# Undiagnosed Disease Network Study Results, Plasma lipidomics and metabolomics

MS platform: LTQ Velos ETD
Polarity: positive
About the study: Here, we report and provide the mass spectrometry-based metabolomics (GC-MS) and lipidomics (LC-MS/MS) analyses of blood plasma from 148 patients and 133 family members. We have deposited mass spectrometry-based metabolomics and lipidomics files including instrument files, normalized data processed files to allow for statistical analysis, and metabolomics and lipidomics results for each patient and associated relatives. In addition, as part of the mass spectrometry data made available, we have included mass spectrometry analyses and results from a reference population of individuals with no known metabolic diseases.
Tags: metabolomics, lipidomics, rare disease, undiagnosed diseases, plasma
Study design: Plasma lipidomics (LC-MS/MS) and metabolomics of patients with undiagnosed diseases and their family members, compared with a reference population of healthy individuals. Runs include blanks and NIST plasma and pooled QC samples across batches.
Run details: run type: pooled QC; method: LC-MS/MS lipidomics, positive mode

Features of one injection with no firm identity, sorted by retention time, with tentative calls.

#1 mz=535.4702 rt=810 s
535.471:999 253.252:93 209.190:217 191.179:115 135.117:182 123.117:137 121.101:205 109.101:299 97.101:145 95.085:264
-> Best ion formula, uncertain: C34H63O4+.
Fragment ions: 535.471 = precursor | 253.252 = C17H33O+ | 209.190 = C14H25O+ | 191.179 = C14H23+ | 135.117 = C10H15+ | 123.117 = C9H15+ | 121.101 = C9H13+ | 109.101 = C8H13+ | 97.101 = C7H13+ | 95.085 = C7H11+

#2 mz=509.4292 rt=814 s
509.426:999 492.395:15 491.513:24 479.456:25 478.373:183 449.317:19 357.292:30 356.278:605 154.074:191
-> Ranked ion formulas (unconfirmed): C30H57N2O4+ (52% of fragment height).

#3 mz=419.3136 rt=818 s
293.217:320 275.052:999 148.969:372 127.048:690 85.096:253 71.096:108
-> The ion is C26H43O4+. This scan alone may not settle the call. Much of the strong signal is not assigned to this ion.
